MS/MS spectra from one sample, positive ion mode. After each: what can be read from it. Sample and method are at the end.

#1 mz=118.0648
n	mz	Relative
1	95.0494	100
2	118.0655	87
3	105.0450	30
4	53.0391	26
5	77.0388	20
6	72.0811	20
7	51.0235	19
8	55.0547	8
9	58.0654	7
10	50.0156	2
The ion is C8H8N+. Possibly formed in the source. It comes off at 93 s. CE 53.

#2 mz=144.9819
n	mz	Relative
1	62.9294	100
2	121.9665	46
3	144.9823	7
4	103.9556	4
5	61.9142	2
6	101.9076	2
Likely inorganic or metal-containing ion. It comes off at 70 s. CE 53.

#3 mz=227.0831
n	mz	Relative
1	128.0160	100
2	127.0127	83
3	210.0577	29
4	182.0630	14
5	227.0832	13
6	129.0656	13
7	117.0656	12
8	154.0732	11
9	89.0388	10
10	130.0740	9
Reads as iron adduct ion (FeC9H19N2O+). This scan alone may not settle the call. It comes off at 110 s. CE 53.

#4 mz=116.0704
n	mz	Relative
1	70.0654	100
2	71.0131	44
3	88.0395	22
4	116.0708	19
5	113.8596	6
Likely formula C5H9NO2 ([M+H]+, ion C5H10NO2+). Class: Carboxylic acids and derivatives. It comes off at 70 s. CE 53.
Annotated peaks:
  116.0708: C5H10NO2+ precursor
  88.0395: C3H6NO2+
  71.0131: C3H3O2+
  70.0654: C4H8N+
Possible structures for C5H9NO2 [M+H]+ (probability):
  Proline, O=C(O)C1CCCN1 (41%)
  something else (59%)

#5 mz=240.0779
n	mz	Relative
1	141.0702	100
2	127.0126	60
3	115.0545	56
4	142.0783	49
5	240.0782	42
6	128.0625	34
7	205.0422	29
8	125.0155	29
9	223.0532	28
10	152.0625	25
Tentatively Hydroxynorketamine, NC1(c2ccccc2Cl)CCCC(O)C1=O (C12H14ClNO2, [M+H]+). Class: Benzene and substituted derivatives. It comes off at 103 s. CE 53.
Annotated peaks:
  240.0782: C12H15ClNO2+ precursor
  223.0532: C12H12ClO2+
  205.0422: C12H10ClO+
  152.0625: C12H8+•
  142.0783: C11H10+•
  141.0702: C11H9+
  128.0625: C10H8+•
  125.0155: C7H6Cl+
  115.0545: C9H7+
Possible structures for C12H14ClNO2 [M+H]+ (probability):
  Hydroxynorketamine, NC1(c2ccccc2Cl)CCCC(O)C1=O (63%)
  2-amino-2-(2-chlorophenyl)-5-hydroxycyclohexan-1-one, NC1(c2ccccc2Cl)CCC(O)CC1=O (7%)
  something else (30%)

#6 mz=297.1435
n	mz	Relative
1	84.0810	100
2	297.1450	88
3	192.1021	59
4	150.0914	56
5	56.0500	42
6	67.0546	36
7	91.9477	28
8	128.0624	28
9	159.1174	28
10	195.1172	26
Likely formula C14H20N2O5 ([M+H]+, ion C14H21N2O5+). Class: Carboxylic acids and derivatives. This scan alone may not settle the call. It comes off at 91 s. CE 53.
Annotated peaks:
  297.1450: C14H21N2O5+ precursor
  192.1021: C11H14NO2+
  159.1174: C12H15+
  150.0914: C9H12NO+
  128.0624: C10H8+•
  84.0810: C5H10N+
  67.0546: C5H7+
  56.0500: C3H6N+

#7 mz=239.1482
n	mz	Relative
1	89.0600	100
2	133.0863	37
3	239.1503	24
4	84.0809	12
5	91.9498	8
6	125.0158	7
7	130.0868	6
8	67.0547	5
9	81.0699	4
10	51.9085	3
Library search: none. Formula: undetermined. It comes off at 90 s. CE 53.

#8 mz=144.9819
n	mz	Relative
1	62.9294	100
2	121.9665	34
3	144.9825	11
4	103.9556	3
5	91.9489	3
Likely inorganic or metal-containing ion. It comes off at 100 s. CE 53.

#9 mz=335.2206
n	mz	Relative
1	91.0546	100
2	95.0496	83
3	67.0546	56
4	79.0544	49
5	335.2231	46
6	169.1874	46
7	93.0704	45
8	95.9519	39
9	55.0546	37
Tentatively the lipid FA 20:5;O2 (C20H30O4, [M+H]+). It comes off at 81 s. CE 53.
Annotated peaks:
  335.2231: C20H31O4+ precursor
  95.0496: C6H7O+
  93.0704: C7H9+
  91.0546: C7H7+
  79.0544: C6H7+
  67.0546: C5H7+
  55.0546: C4H7+

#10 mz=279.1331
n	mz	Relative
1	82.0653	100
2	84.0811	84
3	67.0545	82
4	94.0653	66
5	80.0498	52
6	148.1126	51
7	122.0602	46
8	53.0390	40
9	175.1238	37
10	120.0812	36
Tentative composition C14H19N2O4+. Another ion of the same compound would help confirm this. It comes off at 100 s. CE 53.
Annotated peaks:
  175.1238: C11H15N2+
  148.1126: C10H14N+
  122.0602: C7H8NO+
  120.0812: C8H10N+
  94.0653: C6H8N+
  84.0811: C5H10N+
  82.0653: C5H8N+
  80.0498: C5H6N+
  67.0545: C5H7+
  53.0390: C4H5+

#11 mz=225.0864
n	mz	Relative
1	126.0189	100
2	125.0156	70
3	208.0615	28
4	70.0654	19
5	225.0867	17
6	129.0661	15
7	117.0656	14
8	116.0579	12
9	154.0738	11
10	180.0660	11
The ion is C12H15ClNO+. The selected precursor is its M+1 isotope peak. It comes off at 103 s. CE 53.

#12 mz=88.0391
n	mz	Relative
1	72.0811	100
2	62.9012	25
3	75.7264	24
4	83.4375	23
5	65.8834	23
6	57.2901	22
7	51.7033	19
The ion is C3H6NO2+. Some main peaks are unassigned, so the spectrum may be mixed. It comes off at 80 s. CE 53.

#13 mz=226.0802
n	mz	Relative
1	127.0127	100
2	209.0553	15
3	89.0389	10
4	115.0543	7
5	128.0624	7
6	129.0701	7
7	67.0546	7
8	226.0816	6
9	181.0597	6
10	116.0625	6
The ion is C12H15ClNO+. The selected precursor is its M+2 isotope peak. It comes off at 100 s. CE 53.

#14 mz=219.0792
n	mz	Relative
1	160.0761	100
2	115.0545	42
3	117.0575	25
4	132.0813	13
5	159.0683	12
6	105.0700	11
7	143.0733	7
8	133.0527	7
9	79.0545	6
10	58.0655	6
Tentative composition C8H15N2O3S+. This spectrum alone may not be enough to confirm it. Some main peaks are unassigned, so the spectrum may be mixed. The spectrum may be mixed. It comes off at 97 s. CE 53.

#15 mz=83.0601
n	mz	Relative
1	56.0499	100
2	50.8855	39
Likely formula C4H6N2 ([M+H]+, ion C4H7N2+). This scan alone may not settle the call. It comes off at 94 s. CE 53.
Annotated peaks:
  56.0499: C3H6N+
Possible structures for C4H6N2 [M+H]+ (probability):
  Fomepizole, Cc1cn[nH]c1 (37%)
  1-Methylimidazole, Cn1ccnc1 (11%)
  4-methylimidazole, Cc1cnc[nH]1 (4%)
  something else (48%)

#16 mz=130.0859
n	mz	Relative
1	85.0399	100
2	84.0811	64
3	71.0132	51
Likely formula C6H11NO2 ([M+H]+, ion C6H12NO2+). It comes off at 74 s. CE 53.
Annotated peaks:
  84.0811: C5H10N+
  71.0132: C3H3O2+

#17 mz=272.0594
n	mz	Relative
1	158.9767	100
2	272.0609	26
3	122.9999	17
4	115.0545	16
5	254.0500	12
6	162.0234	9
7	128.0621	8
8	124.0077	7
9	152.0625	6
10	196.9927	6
Likely formula C13H15Cl2NO ([M+H]+, ion C13H16Cl2NO+). Class: Benzene and substituted derivatives. It comes off at 77 s. CE 53.
Annotated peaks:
  272.0609: C13H16Cl2NO+ precursor
  254.0500: C13H14Cl2N+
  196.9927: C10H7Cl2+
  158.9767: C7H5Cl2+
  122.9999: C7H4Cl+
  115.0545: C9H7+
Possible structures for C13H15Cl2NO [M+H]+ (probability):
  CNC1(c2cccc(Cl)c2Cl)CCCCC1=O (in silico) (9%)
  CNC1(c2ccc(Cl)c(Cl)c2)CCCCC1=O (in silico) (5%)
  something else (86%)

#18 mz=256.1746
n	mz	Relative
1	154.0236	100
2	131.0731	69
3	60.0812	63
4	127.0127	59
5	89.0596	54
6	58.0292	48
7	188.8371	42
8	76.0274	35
Tentative composition C10H26NO6+. This scan alone may not settle the call. It comes off at 90 s. CE 53.

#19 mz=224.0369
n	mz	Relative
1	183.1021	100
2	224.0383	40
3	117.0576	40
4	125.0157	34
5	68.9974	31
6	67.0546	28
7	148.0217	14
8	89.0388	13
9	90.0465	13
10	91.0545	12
Tentative composition C10H10NO3S+. It comes off at 77 s. CE 53.
Annotated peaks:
  224.0383: C10H10NO3S+ precursor
  148.0217: C8H6NS+
  117.0576: C8H7N+•
  91.0545: C7H7+
  90.0465: C7H6+•
  89.0388: C7H5+
  68.9974: C3HO2+
  67.0546: C5H7+
Possible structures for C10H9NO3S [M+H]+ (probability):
  2-methylsulfonyl-1H-indole-3-carbaldehyde, CS(=O)(=O)c1[nH]c2ccccc2c1C=O (33%)
  3-methylsulfonyl-1H-quinolin-4-one, CS(=O)(=O)c1c[nH]c2ccccc2c1=O (23%)
  something else (44%)

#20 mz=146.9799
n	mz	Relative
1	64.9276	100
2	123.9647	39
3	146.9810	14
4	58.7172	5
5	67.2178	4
Likely inorganic or metal-containing ion. It comes off at 74 s. CE 53.

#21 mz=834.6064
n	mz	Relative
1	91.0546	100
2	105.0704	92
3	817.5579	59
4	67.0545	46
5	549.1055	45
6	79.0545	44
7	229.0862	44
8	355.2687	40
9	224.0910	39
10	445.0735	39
Likely cholic acid, CC(CCC(=O)O)C1CCC2C3C(O)CC4CC(O)CCC4(C)C3CC(O)C12C or a close isomer (C24H40O5, [2M+NH4]+). Another ion of the same compound would help confirm this. It comes off at 97 s. CE 53.
Annotated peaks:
  229.0862: C14H13O3+
  105.0704: C8H9+
  91.0546: C7H7+
  79.0545: C6H7+
  67.0545: C5H7+

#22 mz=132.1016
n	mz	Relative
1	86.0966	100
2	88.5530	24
Likely formula C6H13NO2 ([M+H]+, ion C6H14NO2+). Class: Carboxylic acids and derivatives. This scan alone may not settle the call. It comes off at 74 s. CE 53.
Annotated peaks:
  86.0966: C5H12N+
Possible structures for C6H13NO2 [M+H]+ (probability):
  Isoleucine, CCC(C)C(N)C(=O)O (25%)
  Leucine, CC(C)CC(N)C(=O)O (4%)
  something else (71%)

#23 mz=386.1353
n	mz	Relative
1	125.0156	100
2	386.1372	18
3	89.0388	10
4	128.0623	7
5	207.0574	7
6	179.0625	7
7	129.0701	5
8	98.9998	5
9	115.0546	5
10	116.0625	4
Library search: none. Candidate ion formulas, none certain: C17H25NO7P+, score 0.71; C18H25ClNO6+, score 0.18. Top candidate: [M+H]+ of C17H24NO7P. Assuming C17H25NO7P+: peaks explained: 129.0701 C10H9+, 115.0546 C9H7+, 89.0388 C7H5+. It comes off at 107 s. CE 53.

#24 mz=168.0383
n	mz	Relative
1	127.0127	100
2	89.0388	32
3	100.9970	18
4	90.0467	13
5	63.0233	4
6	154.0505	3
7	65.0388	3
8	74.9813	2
The ion is C9H9ClN+. The selected precursor is its M+2 isotope peak. It comes off at 110 s. CE 53.

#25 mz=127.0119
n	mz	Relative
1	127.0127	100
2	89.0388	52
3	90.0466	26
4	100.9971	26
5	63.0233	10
The ion is C7H6Cl+. The selected precursor is its M+2 isotope peak. It comes off at 110 s. CE 53.

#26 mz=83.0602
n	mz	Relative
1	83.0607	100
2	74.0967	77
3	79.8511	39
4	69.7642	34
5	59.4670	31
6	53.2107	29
Tentative composition C4H7N2+. This scan alone may not settle the call. Some main peaks are unassigned, so the spectrum may be mixed. It comes off at 93 s. CE 53.

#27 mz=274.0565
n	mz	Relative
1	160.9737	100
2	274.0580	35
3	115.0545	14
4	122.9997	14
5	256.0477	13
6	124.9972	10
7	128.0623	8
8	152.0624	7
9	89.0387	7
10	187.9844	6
Tentative composition C13H16Cl2NO+. The selected precursor is its M+2 isotope peak. It comes off at 77 s. CE 53.

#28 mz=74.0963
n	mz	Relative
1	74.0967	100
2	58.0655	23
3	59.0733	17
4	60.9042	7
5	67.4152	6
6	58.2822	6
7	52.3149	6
Likely formula C4H11N ([M+H]+, ion C4H12N+). Class: Organonitrogen compounds. It comes off at 78 s. CE 53.
Annotated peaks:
  74.0967: C4H12N+ precursor
  58.0655: C3H8N+
Possible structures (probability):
  N,N-Dimethylethylamine, CCN(C)C as [M+H]+ (14%)
  Tetramethylammonium, C[N+](C)(C)C as [M]+ (6%)
  Diethylamine, CCNCC as [M+H]+ (4%)
  Sec-Butylamine, CCC(C)N as [M+H]+ (4%)
  N-Butylamine, CCCCN as [M+H]+ (4%)
  something else (68%)

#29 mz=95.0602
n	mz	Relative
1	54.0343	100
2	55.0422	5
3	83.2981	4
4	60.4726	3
The ion is C5H7N2+. Possibly formed in the source. It comes off at 70 s. CE 53.
Annotated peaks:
  54.0343: C3H4N+

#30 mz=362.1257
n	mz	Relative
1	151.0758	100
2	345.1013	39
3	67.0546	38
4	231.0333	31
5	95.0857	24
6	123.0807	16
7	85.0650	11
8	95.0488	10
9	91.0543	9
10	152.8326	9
Tentatively gamma-CEHC sulfate, Cc1c(OS(=O)(=O)O)cc2c(c1C)OC(C)(CCC(=O)O)CC2 (C15H20O7S, [M+NH4]+). It comes off at 100 s. CE 53.
Annotated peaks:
  345.1013: C15H21O7S+
  231.0333: C9H11O5S+
  151.0758: C9H11O2+
  123.0807: C8H11O+
  95.0857: C7H11+
  95.0488: C6H7O+
  91.0543: C7H7+
  85.0650: C5H9O+
  67.0546: C5H7+
Possible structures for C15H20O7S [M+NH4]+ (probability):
  gamma-CEHC sulfate, Cc1c(OS(=O)(=O)O)cc2c(c1C)OC(C)(CCC(=O)O)CC2 (52%)
  something else (48%)

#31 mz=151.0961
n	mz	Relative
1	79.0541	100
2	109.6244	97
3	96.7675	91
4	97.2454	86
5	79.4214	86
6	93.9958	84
Tentative composition C6H15O4+. This scan alone may not settle the call. Some main peaks are unassigned, so the spectrum may be mixed. It comes off at 90 s. CE 53.

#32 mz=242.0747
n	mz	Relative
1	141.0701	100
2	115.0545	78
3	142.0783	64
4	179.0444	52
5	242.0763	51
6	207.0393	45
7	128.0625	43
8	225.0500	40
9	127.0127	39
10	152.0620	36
Tentatively Hydroxynorketamine, NC1(c2ccccc2Cl)CCCC(O)C1=O (C12H14ClNO2, [M+H]+). The selected precursor is its M+2 isotope peak. It comes off at 84 s. CE 53.

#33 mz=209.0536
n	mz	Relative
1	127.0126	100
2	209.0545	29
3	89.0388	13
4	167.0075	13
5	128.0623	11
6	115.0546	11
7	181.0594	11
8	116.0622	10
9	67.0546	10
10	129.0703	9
The ion is C12H12ClO+. The selected precursor is its M+2 isotope peak. It comes off at 107 s. CE 53.

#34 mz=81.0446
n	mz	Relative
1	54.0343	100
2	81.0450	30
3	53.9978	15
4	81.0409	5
Likely formula C4H4N2 ([M+H]+, ion C4H5N2+). It comes off at 93 s. CE 53.
Annotated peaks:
  81.0450: C4H5N2+ precursor
  54.0343: C3H4N+
Possible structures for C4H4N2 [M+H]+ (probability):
  Pyrimidine, c1cncnc1 (29%)
  Pyridazine, c1ccnnc1 (7%)
  Pyrazine, c1cnccn1 (7%)
  something else (57%)

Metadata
Organism or sample type: Rattus norvegicus
MS platform: Thermo Q Exactive Orbitrap
Study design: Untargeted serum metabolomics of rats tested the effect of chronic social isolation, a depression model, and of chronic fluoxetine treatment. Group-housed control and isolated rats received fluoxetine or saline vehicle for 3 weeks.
Sample metadata: time: 3 weeks treatment; treatment: fluoxetine; health: control (group housed); material: serum; dose: 15 mg/kg/day
Data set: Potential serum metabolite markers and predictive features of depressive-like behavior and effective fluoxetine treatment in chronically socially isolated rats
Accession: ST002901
